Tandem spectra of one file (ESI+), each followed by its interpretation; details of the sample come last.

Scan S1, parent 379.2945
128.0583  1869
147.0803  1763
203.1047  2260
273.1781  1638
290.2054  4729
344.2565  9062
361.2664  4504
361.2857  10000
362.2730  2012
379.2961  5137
Ion formula probably C22H39N2O3+. RT = 22.4 min

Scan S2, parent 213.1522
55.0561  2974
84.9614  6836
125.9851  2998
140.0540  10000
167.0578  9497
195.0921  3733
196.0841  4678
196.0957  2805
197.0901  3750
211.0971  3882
No confident match or formula. RT = 22.4 min

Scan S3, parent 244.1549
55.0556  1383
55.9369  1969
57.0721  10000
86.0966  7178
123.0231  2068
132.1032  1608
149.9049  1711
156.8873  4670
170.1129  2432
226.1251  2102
By mass alone: 132.1032 C6H14NO2+, 86.0966 C5H12N+. Possible markers: 86.0966 (leucine or isoleucine immonium). RT = 22.4 min

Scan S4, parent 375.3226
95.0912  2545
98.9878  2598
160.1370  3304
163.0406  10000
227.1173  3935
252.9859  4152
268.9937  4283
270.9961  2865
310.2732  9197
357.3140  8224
Losses from the precursor: H2O to 357.3140. RT = 22.4 min

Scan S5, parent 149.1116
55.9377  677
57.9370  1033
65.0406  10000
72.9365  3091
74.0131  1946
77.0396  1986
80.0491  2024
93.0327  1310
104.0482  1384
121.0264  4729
No annotation. RT = 22.5 min

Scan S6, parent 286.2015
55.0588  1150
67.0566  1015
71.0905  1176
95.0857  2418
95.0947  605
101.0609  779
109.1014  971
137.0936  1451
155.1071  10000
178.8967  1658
Ranked ion formulas (unconfirmed): C15H28NO4+ 0.34. By mass alone: 109.1014 C8H13+, 101.0609 C5H9O2+, 95.0857 C7H11+. RT = 22.5 min

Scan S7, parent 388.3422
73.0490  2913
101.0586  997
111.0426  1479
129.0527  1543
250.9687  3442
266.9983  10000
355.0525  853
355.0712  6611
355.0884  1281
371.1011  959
Likely siloxane background ion. (p = 0.95). RT = 22.5 min

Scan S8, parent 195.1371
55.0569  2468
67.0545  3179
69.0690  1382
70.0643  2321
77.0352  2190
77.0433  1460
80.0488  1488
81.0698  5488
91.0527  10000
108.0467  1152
By mass alone: 81.0698 C6H9+, 69.0690 C5H9+, 67.0545 C5H7+. RT = 22.5 min

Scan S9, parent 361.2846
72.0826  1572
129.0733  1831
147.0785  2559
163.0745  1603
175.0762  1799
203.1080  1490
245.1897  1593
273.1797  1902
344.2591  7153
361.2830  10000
Losses from the precursor: NH3 to 344.2591. RT = 22.5 min

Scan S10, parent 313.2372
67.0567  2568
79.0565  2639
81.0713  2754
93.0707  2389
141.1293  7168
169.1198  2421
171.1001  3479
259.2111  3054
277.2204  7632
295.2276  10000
Ion formula probably C18H33O4+. A better scan would help confirm this. RT = 22.6 min

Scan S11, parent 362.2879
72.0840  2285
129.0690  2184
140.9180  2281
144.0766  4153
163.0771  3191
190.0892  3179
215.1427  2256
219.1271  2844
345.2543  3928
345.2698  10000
By mass alone: 144.0766 C5H10N3O2+. RT = 22.6 min

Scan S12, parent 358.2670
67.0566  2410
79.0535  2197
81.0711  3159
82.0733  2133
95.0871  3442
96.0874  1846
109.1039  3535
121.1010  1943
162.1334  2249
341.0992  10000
Ion formula probably C20H37O5+. What was isolated is the M+1 isotope of that ion. RT = 22.6 min

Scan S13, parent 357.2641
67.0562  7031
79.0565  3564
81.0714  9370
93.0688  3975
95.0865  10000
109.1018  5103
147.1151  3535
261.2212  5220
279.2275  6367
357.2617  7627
Likely formula C20H36O5 ([M+H]+, ion C20H37O5+). RT = 22.6 min

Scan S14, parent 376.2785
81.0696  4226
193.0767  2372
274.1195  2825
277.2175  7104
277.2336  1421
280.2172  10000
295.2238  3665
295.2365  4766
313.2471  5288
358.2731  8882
Ranked ion formulas (unconfirmed): C18H38N3O5+ 0.12. By mass alone: 81.0696 C6H9+. RT = 22.6 min

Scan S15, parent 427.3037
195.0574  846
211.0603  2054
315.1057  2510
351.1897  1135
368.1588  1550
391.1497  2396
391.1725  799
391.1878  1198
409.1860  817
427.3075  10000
Ion formula probably C22H44NaO6+. A better scan would help confirm this. RT = 22.6 min

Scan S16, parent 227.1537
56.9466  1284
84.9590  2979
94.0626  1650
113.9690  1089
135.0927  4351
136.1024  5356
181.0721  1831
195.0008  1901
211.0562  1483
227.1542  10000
Likely formula C15H18N2 ([M+H]+, ion C15H19N2+). Some main peaks are unassigned, so the spectrum may be mixed. RT = 22.6 min

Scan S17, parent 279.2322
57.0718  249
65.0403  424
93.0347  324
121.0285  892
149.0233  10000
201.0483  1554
Ion formula probably C18H31O2+. May be an in-source fragment. Some main peaks are unassigned, so the spectrum may be mixed. RT = 22.6 min

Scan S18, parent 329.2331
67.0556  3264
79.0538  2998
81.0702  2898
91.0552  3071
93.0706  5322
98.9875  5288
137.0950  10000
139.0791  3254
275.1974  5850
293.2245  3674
Ion formula probably C18H33O5+. RT = 22.6 min

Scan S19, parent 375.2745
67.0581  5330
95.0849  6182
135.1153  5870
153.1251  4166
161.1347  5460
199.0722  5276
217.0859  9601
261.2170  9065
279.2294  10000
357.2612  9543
Ion formula probably C20H39O6+. Another ion of the same compound would help confirm this. Some main peaks are unassigned, so the spectrum may be mixed. RT = 22.6 min

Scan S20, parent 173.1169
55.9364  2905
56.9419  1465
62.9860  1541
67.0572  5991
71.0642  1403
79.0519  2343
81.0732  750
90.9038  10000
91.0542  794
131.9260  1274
Ion formula probably C9H17O3+. A better scan would help confirm this. Some main peaks are unassigned, so the spectrum may be mixed. RT = 22.6 min

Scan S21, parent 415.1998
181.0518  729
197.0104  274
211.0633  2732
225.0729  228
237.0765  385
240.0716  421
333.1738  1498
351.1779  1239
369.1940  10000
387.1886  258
Ranked ion formulas (unconfirmed): C18H31N4O5S+ 0.10. Losses from the precursor: CH2O2 to 369.1940. RT = 22.6 min

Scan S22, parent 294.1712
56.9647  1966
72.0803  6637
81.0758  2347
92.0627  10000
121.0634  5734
By mass alone: 72.0803 C4H10N+. RT = 22.6 min

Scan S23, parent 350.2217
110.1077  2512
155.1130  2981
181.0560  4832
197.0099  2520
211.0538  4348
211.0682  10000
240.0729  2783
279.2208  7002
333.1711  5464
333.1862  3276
Not annotated. RT = 22.6 min

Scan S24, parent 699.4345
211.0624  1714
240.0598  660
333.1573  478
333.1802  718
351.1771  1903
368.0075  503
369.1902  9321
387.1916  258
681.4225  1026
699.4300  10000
Ranked ion formulas (unconfirmed): C36H64N2O9P+ 0.10. RT = 22.6 min

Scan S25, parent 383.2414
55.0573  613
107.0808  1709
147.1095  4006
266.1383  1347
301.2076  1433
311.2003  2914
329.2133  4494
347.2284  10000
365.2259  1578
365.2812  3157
Likely formula C21H34O6 ([M+H]+, ion C21H35O6+). RT = 22.7 min

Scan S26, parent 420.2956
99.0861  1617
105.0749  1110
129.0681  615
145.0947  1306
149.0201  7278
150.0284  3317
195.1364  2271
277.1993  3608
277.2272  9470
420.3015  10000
Ion formula probably C24H39N2O4+. What was isolated is the M+1 isotope of that ion. RT = 22.7 min

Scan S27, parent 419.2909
127.1538  1719
129.0658  693 C5H9N2O2+
130.0843  2435
143.0831  1094
149.0235  10000 C8H5O3+
169.0819  793
204.1349  1307
223.1396  911
290.2150  3377
344.2558  1697
Ion formula probably C24H39N2O4+. A better scan would help confirm this. (p = 0.77). RT = 22.7 min.
Structure candidates for C24H38N2O4 [M+H]+, most likely first: 2-[[4-[(tetradecanoylamino)methyl]benzoyl]amino]acetic acid, CCCCCCCCCCCCCC(=O)NCc1ccc(C(=O)NCC(=O)O)cc1 0.28; none of these 0.72

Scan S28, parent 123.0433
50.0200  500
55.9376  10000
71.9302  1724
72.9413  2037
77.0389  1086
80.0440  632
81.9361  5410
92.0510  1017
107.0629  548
Ion formula probably C7H7O2+. This spectrum alone may not be enough to confirm it. Some main peaks are unassigned, so the spectrum may be mixed. RT = 22.7 min

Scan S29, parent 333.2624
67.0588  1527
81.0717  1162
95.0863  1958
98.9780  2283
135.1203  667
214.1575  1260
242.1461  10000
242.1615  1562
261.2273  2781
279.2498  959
Ion formula probably C18H37O5+. A better scan would help confirm this. Some main peaks are unassigned, so the spectrum may be mixed. RT = 22.8 min

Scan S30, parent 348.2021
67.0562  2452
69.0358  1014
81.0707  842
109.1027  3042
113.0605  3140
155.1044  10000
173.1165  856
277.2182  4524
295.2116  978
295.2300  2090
Ion formula probably C16H30NO7+. A better scan would help confirm this. Some main peaks are unassigned, so the spectrum may be mixed. RT = 22.8 min

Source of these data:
Source given for the study: vinegar
Instrument: Agilent 5977B,  TripleTOF5600
Material: commercial vinegar
Study: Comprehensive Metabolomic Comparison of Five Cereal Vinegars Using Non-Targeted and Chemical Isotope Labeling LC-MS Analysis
